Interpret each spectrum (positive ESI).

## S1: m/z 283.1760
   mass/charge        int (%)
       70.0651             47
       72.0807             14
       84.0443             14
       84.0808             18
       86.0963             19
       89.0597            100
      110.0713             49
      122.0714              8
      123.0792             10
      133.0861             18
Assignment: Small ions: 122.0714 C6H8N3+, 110.0713 C5H8N3+, 89.0597 C4H9O2+, 86.0963 C5H12N+, 84.0808 C5H10N+, 84.0443 C4H6NO+, 72.0807 C4H10N+, 70.0651 C4H8N+. Often a marker: 110.0713 (histidine immonium), 89.0597 (polyethylene glycol unit), 86.0963 (leucine or isoleucine immonium); isomers are possible. Eluted at 162 s.

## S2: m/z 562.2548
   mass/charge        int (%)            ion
      169.1340             20    C9H17N2O+
      181.0976             16   C9H13N2O2+
      191.0819             54  C10H11N2O2+
      207.1009             18    C12H15O3+
      233.1325             47
      245.0961             11
      292.1303             19
      336.1595             23
      356.1281            100 C15H22N3O5S+
      441.2174             24 C20H33N4O5S+
Assignment: Likely formula C23H39N5O9S ([M+H]+, ion C23H40N5O9S+). Likely class: Polypeptides. Estimated probability 0.82. Eluted at 163 s.

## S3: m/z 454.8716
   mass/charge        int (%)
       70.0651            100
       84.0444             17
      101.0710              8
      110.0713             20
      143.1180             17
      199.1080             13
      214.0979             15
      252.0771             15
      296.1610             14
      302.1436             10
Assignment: Small ions: 143.1180 C7H15N2O+, 110.0713 C5H8N3+, 101.0710 C4H9N2O+, 84.0444 C4H6NO+, 70.0651 C4H8N+. Often a marker: 110.0713 (histidine immonium), 84.0444 (glutamate or glutamine fragment), 70.0651 (proline immonium); isomers are possible. Eluted at 164 s.

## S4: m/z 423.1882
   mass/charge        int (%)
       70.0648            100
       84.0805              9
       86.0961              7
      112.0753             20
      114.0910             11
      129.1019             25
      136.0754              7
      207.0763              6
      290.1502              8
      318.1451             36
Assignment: Small ions: 86.0961 C5H12N+, 84.0805 C5H10N+, 70.0648 C4H8N+. Often a marker: 70.0648 (proline immonium); isomers are possible. Tentative formulas, best first: C19H27N4O7+ 0.24. Eluted at 164 s.

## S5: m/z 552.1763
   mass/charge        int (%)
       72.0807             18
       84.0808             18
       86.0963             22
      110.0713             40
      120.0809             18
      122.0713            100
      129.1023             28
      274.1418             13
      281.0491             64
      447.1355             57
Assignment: Small ions: 129.1023 C6H13N2O+, 122.0713 C6H8N3+, 120.0809 C8H10N+, 110.0713 C5H8N3+, 86.0963 C5H12N+, 84.0808 C5H10N+, 72.0807 C4H10N+. Often a marker: 120.0809 (phenylalanine immonium), 110.0713 (histidine immonium), 86.0963 (leucine or isoleucine immonium); isomers are possible. Eluted at 164 s.

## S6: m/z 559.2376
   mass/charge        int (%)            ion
      122.0713             86      C6H8N3+
      123.0749             22
      149.0744             33   C5H13N2OS+
      167.0929             13    C7H11N4O+
      270.1390             19  C11H20N5OS+
      271.1415             19
      412.1572             13 C15H30N3O6S2+
      413.1507             27
      429.1744             33 C17H29N6O3S2+
      430.1769            100 C17H28N5O6S+
Assignment: Likely formula C23H38N6O6S2 ([M+H]+, ion C23H39N6O6S2+). This scan alone may not settle the call. Estimated probability 0.77. Eluted at 165 s.

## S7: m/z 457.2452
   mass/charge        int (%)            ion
       70.0652             93       C4H8N+
       72.0808             16      C4H10N+
       86.0965              9      C5H12N+
      169.1337             23    C9H17N2O+
      197.1286             10  C10H17N2O2+
      233.1287             24  C13H17N2O2+
      245.1134            100  C10H17N2O5+
      261.1235             10  C14H17N2O3+
      314.1864              9  C18H24N3O2+
      342.1810             25  C19H24N3O3+
Assignment: Likely formula C24H32N4O5 ([M+H]+, ion C24H33N4O5+). Estimated probability 0.76. Eluted at 165 s.
Candidates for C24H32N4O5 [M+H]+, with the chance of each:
  20% Mabetailiamide, CC(C)C1NC(=O)C2CCCN2C(=O)C(Cc2ccc(O)cc2)NC(=O)C2CCCN2C1=O
  80% none of these

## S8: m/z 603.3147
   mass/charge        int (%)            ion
      136.0756             12     C8H10NO+
      147.0763             16   C5H11N2O3+
      169.1335             14    C9H17N2O+
      197.1284             12  C10H17N2O2+
      227.1027              5  C10H15N2O4+
      233.1286              6  C13H17N2O2+
      244.1291            100  C10H18N3O4+
      261.1234              5  C14H17N2O3+
      407.1926             11  C19H27N4O6+
      603.3124             17    precursor
Assignment: Likely CC(C)C(N)C(=O)N1CCCC1C(=O)NC(Cc1ccc(O)cc1)C(=O)N1CCCC1C(=O)NC(CCC(N)=O)C(=O)O or a close isomer (C29H42N6O8, [M+H]+). Estimated probability 0.78. Eluted at 165 s.
Candidates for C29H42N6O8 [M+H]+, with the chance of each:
  78% CC(C)C(N)C(=O)N1CCCC1C(=O)NC(Cc1ccc(O)cc1)C(=O)N1CCCC1C(=O)NC(CCC(N)=O)C(=O)O
  22% none of these

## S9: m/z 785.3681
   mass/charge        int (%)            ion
      195.1126              9  C10H15N2O2+
      227.1026             24  C10H15N2O4+
      324.1555             39
      409.2450             12
      437.2397             16
      472.2397             13
      522.2186              9
      552.2660             14
      569.2921            100
      653.3124             11
Assignment: Likely formula C33H52N8O14 ([M+H]+, ion C33H53N8O14+). Estimated probability 0.81. Eluted at 165 s.

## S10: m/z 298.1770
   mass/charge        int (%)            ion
       69.0698              8        C5H9+
       70.0650            100       C4H8N+
       84.0443              7      C4H6NO+
       84.0807             21      C5H10N+
       86.0963             30      C5H12N+
       98.0964             20      C6H12N+
      110.0713             10      C5H8N3+
      130.0652              7       C9H8N+
      132.0808              8      C9H10N+
      167.1546             12    C10H19N2+
Assignment: Likely formula C14H23N3O4 ([M+H]+, ion C14H24N3O4+). Estimated probability 0.76. Eluted at 166 s.

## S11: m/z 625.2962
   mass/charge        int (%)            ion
      178.0418             20
      179.0476             30
      257.0243            100
      258.0274             78
      308.0913             22
      309.0939             18
      400.1844             23
      497.2357             57
      580.2723             23 C28H39N5NaO7+ (CH3NO lost)
      625.2939             98    precursor
Assignment: Likely formula C29H42N6O8 ([M+Na]+, ion C29H42N6NaO8+). This scan alone may not settle the call. Estimated probability 0.88. Eluted at 166 s.
Candidates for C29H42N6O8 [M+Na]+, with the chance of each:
  43% CC(C)C(N)C(=O)N1CCCC1C(=O)NC(Cc1ccc(O)cc1)C(=O)N1CCCC1C(=O)NC(CCC(N)=O)C(=O)O
  3% CC(C)C(NC(=O)C1CCCN1)C(=O)NC(Cc1ccc(O)cc1)C(=O)N1CCCC1C(=O)NC(CCC(N)=O)C(=O)O (in silico)
  54% none of these

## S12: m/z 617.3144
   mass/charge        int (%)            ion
       84.0449             14      C4H6NO+
       86.0969             21      C5H12N+
      129.1033             18
      171.1144             14
      199.1095             20   C12H13N3+•
      203.1044             18     C9H11N6+
      217.1206             36
      231.1001             26 C12H13N3O2+•
      274.1430            100   C16H20NO3+
      314.1750             58   C19H24NO3+
Assignment: Best ion formula, uncertain: C26H45N6O11+. This spectrum alone may not be enough to confirm it. Estimated probability 0.73. Eluted at 167 s.

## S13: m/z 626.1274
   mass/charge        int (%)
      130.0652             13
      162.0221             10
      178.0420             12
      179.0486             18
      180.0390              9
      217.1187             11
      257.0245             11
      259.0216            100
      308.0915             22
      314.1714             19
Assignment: Small ions: 130.0652 C9H8N+. Tentative formulas, best first: C29H28N3O9S2+ 0.09. Eluted at 167 s.

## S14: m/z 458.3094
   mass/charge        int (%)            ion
       70.0651            100       C4H8N+
       72.0808             19      C4H10N+
       86.0964             42      C5H12N+
      112.0870             14     C5H10N3+
      129.1024             14    C6H13N2O+
      157.1087             13    C6H13N4O+
      169.1338             16    C9H17N2O+
      211.1558             53   C10H19N4O+
      345.2251             23  C14H29N6O4+
      458.3090             52    precursor
Assignment: Best ion formula, uncertain: C20H40N7O5+. Estimated probability 0.72. Eluted at 168 s.

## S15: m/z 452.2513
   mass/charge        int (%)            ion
       70.0651            100       C4H8N+
       72.0807             38      C4H10N+
       84.0443             19      C4H6NO+
       84.0807             60      C5H10N+
       86.0963             40      C5H12N+
      110.0713             26      C5H8N3+
      127.0867             31    C6H11N2O+
      129.1023             31    C6H13N2O+
      153.1389             30     C9H17N2+
      187.1082             23   C8H15N2O3+
Assignment: Best ion formula, uncertain: C21H34N5O6+. Another ion of the same compound would help confirm this. Estimated probability 0.69. Eluted at 168 s.

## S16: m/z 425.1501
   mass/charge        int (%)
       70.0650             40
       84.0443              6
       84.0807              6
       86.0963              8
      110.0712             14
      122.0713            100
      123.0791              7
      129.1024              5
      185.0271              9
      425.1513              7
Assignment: Small ions: 129.1024 C6H13N2O+, 122.0713 C6H8N3+, 110.0712 C5H8N3+, 86.0963 C5H12N+, 84.0807 C5H10N+, 84.0443 C4H6NO+, 70.0650 C4H8N+. Often a marker: 70.0650 (proline immonium); isomers are possible. Tentative formulas, best first: C18H25N4O6S+ 0.41. Eluted at 168 s.

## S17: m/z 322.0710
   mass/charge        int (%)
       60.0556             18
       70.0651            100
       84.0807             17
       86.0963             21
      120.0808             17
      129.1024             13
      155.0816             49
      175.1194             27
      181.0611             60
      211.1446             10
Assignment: Tentative formulas, best first: C10H16N3O7S+ 0.62. Top candidate: [M+H]+ of C10H15N3O7S. Under C10H16N3O7S+: fragment formulas: 181.0611 C8H9N2O3+, 155.0816 C7H11N2O2+, 129.1024 C6H13N2O+, 120.0808 C8H10N+, 86.0963 C5H12N+, 84.0807 C5H10N+, 70.0651 C4H8N+. Eluted at 169 s.

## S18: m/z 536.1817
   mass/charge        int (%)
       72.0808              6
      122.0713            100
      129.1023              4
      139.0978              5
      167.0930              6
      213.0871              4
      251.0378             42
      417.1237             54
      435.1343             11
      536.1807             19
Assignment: Small ions: 122.0713 C6H8N3+, 72.0808 C4H10N+. Tentative formulas, best first: C23H30N5O8S+ 0.10. Eluted at 171 s.

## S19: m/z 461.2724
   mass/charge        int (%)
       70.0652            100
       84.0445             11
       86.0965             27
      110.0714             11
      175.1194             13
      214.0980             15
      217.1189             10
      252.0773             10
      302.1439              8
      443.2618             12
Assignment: Precursor loses H2O to 443.2618. Tentative formulas, best first: C19H37N6O7+ 0.56. Top candidate: [M+H]+ of C19H36N6O7. Under C19H37N6O7+: assigned ions: 443.2618 C19H35N6O6+, 252.0773 C14H10N3O2+, 214.0980 C12H12N3O+, 175.1194 C6H15N4O2+, 110.0714 C5H8N3+, 86.0965 C5H12N+, 84.0445 C4H6NO+, 70.0652 C4H8N+. Eluted at 171 s.

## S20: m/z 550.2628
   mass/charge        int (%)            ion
       84.0813             13      C5H10N+
       86.0969             20      C5H12N+
      110.0720            100      C5H8N3+
      122.0722             18      C6H8N3+
      129.1032             15    C6H13N2O+
      227.1165             38   C12H13N5+•
      295.1878             14  C13H23N6O2+
      322.1797             13
      323.1826             14
      431.1064             19
Assignment: Best ion formula, uncertain: C24H36N7O8+. Estimated probability 0.53. Eluted at 171 s.

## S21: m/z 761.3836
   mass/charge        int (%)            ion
      115.0866             11    C5H11N2O+
      198.1235             10   C9H16N3O2+
      226.1192             45  C10H16N3O3+
      227.1226             18
      233.1289             19  C13H17N2O2+
      234.1327             11   C10H20NO5+
      331.1615            100
      332.1644             62   C22H22NO2+
      591.2770             13  C27H39N6O9+
      592.2805             46
Assignment: Likely formula C35H52N8O11 ([M+H]+, ion C35H53N8O11+). This scan alone may not settle the call. Estimated probability 0.90. Eluted at 174 s.

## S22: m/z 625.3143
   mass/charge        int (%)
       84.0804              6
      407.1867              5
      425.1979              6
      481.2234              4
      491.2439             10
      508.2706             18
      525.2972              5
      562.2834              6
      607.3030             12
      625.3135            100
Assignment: Precursor loses H2O to 607.3030. Small ions: 84.0804 C5H10N+. Often a marker: 84.0804 (lysine or pipecolate immonium); isomers are possible. Eluted at 174 s.

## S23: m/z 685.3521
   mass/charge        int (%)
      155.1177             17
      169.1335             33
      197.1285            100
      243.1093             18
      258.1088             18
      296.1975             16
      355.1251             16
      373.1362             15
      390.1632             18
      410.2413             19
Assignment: Small ions: 169.1335 C9H17N2O+, 155.1177 C8H15N2O+. Tentative formulas, best first: C28H53N4O15+ 0.31. Eluted at 174 s.

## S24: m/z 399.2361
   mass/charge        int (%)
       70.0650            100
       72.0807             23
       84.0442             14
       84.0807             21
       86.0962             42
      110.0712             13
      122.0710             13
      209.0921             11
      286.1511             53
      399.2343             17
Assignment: Likely magnesium adduct ion: MgC18H35N2O6+. Estimated probability 0.51. Eluted at 175 s.

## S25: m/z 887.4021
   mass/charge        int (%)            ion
      227.1030             25  C10H15N2O4+
      324.1559             38
      325.1590             15
      437.2408             14
      552.2747             13
      653.3165             13
      654.3173             14
      670.3406             22
      671.3378            100
      887.4147             19
Assignment: Best ion formula, uncertain: C37H59N8O17+. This scan alone may not settle the call. Estimated probability 0.70. Eluted at 176 s.

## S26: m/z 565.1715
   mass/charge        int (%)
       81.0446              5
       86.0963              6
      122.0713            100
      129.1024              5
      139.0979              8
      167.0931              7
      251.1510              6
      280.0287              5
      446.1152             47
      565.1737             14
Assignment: Small ions: 139.0979 C6H11N4+, 122.0713 C6H8N3+, 86.0963 C5H12N+. Eluted at 176 s.

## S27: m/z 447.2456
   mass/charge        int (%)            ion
       70.0652            100       C4H8N+
       72.0808             29      C4H10N+
       86.0965             57      C5H12N+
      129.1023             29    C6H13N2O+
      169.1337             38    C9H17N2O+
      201.1236             81   C9H17N2O3+
      219.1341             19   C9H19N2O4+
      226.1554             33  C11H20N3O2+
      244.1658             31  C11H22N3O3+
      263.1061             29
Assignment: Likely formula C19H34N4O8 ([M+H]+, ion C19H35N4O8+). Estimated probability 0.86. Eluted at 177 s.
Candidates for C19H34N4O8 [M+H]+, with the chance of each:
  8% CCC(C)C(NC(=O)C(CO)NC(=O)C(CC(=O)O)NC(=O)C(N)CC(C)C)C(=O)O (in silico)
  4% CC(C)CC(N)C(=O)NC(CC(=O)O)C(=O)NC(CO)C(=O)NC(CC(C)C)C(=O)O (in silico)
  88% none of these

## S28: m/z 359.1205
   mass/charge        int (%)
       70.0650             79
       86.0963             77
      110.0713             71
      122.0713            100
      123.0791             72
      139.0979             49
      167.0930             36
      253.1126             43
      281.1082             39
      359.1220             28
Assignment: Small ions: 139.0979 C6H11N4+, 122.0713 C6H8N3+, 110.0713 C5H8N3+, 86.0963 C5H12N+, 70.0650 C4H8N+. Often a marker: 110.0713 (histidine immonium), 86.0963 (leucine or isoleucine immonium), 70.0650 (proline immonium); isomers are possible. Tentative formulas, best first: C13H19N4O8+ 0.29. Eluted at 177 s.

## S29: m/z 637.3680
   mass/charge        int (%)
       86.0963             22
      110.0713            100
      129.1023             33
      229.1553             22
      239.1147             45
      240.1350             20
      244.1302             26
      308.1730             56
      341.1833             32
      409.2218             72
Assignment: Small ions: 129.1023 C6H13N2O+, 110.0713 C5H8N3+, 86.0963 C5H12N+. Often a marker: 110.0713 (histidine immonium), 86.0963 (leucine or isoleucine immonium); isomers are possible. Eluted at 177 s.

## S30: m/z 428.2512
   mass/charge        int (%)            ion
       70.0651            100       C4H8N+
       86.0964             50      C5H12N+
      169.1338             22    C9H17N2O+
      170.1372              7
      183.1495             95   C10H19N2O+
      197.1288             23  C10H17N2O2+
      198.1320             16
      211.1445             46  C11H19N2O2+
      219.1345              7   C9H19N2O4+
      316.1874             26  C14H26N3O5+
Assignment: Likely formula C19H33N5O6 ([M+H]+, ion C19H34N5O6+). This scan alone may not settle the call. Estimated probability 0.73. Eluted at 178 s.

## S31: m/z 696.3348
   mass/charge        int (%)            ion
      217.1223             22    C14H17O2+
      314.1774             33   C8H24N7O6+
      425.2253             14
      426.2284             24
      427.2312             24
      473.2364             22
      569.2900             30 C23H42N6NaO9+
      570.2916            100
      653.3306             51
      681.3234             15
Assignment: Likely formula C32H47N7O9 ([M+Na]+, ion C32H47N7NaO9+). This scan alone may not settle the call. Estimated probability 0.88. Eluted at 179 s.
Candidates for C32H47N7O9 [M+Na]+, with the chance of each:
  35% CC(N)C(=O)NC(C(=O)N1CCCC1C(=O)NC(Cc1ccc(O)cc1)C(=O)N1CCCC1C(=O)NC(CCC(N)=O)C(=O)O)C(C)C
  4% CC(=O)NCCCCC(N)C(=O)N1CCCC1C(=O)NC(Cc1ccc(O)cc1)C(=O)N1CCCC1C(=O)NC(CCC(N)=O)C(=O)O (in silico)
  61% none of these

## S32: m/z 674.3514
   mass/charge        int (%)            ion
      130.0498              3
      143.1179              3
      147.0763             14   C5H11N2O3+
      227.1027              5  C10H15N2O4+
      233.1286             13  C13H17N2O2+
      244.1292            100  C10H18N3O4+
      261.1234              6  C14H17N2O3+
      268.1660              2
      407.1927              3
      504.2442             21  C24H34N5O7+
Assignment: [M+H]+ of C32H47N7O9; a weak lead is CC(N)C(=O)NC(C(=O)N1CCCC1C(=O)NC(Cc1ccc(O)cc1)C(=O)N1CCCC1C(=O)NC(CCC(N)=O)C(=O)O)C(C)C or something close to it. Estimated probability 0.52. Eluted at 180 s.
Candidates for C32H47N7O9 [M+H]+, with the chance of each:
  52% CC(N)C(=O)NC(C(=O)N1CCCC1C(=O)NC(Cc1ccc(O)cc1)C(=O)N1CCCC1C(=O)NC(CCC(N)=O)C(=O)O)C(C)C
  48% none of these

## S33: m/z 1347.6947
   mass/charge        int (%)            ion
      130.0497              3
      147.0764              9   C5H11N2O3+
      227.1027              3
      233.1285              9  C13H17N2O2+
      244.1293            100  C10H18N3O4+
      261.1234              6  C14H17N2O3+
      268.1663              2
      407.1931              3
      504.2448             49
      674.3499             30
Assignment: Best ion formula, uncertain: C64H95N14O18+. Estimated probability 0.88. Eluted at 180 s.
Candidates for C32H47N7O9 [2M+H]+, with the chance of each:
  30% CC(N)C(=O)NC(C(=O)N1CCCC1C(=O)NC(Cc1ccc(O)cc1)C(=O)N1CCCC1C(=O)NC(CCC(N)=O)C(=O)O)C(C)C
  6% CCC(C)C(NC(=O)CN)C(=O)N1CCCC1C(=O)NC(Cc1ccc(O)cc1)C(=O)N1CCCC1C(=O)NC(CCC(N)=O)C(=O)O (in silico)
  64% none of these

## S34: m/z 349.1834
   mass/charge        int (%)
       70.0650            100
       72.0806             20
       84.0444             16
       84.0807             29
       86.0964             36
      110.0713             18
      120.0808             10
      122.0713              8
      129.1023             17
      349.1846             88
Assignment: Small ions: 129.1023 C6H13N2O+, 122.0713 C6H8N3+, 120.0808 C8H10N+, 110.0713 C5H8N3+, 86.0964 C5H12N+, 84.0807 C5H10N+, 84.0444 C4H6NO+, 72.0806 C4H10N+, 70.0650 C4H8N+. Often a marker: 110.0713 (histidine immonium), 86.0964 (leucine or isoleucine immonium), 84.0807 (lysine or pipecolate immonium); isomers are possible. Tentative formulas, best first: C12H25N6O6+ 0.26. Eluted at 181 s.

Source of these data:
Sample origin: Escherichia coli
Instrument: Orbitrap ID-X
Extract: XAD resin
Method: Orbitrap ID-X LC-MS/MS
Project: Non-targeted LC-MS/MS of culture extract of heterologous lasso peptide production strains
